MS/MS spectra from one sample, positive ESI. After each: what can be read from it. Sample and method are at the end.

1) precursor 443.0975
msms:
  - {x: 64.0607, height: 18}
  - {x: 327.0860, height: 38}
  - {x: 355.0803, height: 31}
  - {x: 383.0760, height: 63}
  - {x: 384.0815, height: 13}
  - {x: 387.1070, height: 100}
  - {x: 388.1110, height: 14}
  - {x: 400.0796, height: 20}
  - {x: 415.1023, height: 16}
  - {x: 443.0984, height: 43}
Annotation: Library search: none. No formula scored well. Retention time: 191 s.

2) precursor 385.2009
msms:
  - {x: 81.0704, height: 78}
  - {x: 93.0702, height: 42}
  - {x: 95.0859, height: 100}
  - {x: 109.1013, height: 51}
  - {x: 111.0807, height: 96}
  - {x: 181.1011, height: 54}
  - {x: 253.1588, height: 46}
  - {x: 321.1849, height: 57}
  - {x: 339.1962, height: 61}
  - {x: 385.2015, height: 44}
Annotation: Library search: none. No formula scored well. Small ions: 111.0807 C7H11O+, 109.1013 C8H13+, 95.0859 C7H11+, 93.0702 C7H9+, 81.0704 C6H9+. Retention time: 191 s.

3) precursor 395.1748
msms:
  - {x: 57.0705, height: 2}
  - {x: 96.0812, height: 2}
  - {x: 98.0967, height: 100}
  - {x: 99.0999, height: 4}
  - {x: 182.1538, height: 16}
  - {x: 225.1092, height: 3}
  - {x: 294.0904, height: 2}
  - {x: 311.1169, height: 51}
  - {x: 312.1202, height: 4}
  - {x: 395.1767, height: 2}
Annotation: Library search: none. No formula scored well. Small ions: 98.0967 C6H12N+. Retention time: 191 s.

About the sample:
Organism: Euphorbiaceae
Acquired on: Q-Exactive Plus
Study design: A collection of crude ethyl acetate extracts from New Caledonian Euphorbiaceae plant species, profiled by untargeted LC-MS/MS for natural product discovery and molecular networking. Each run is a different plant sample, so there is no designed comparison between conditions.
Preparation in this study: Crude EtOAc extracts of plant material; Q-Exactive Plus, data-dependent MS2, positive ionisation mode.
Sample: setting: New Caledonia; material: plant crude extract; extract: ethyl acetate; method: Q-Exactive Plus, ddMS2, positive mode
Project: New Caledonian Euphorbiaceae part1
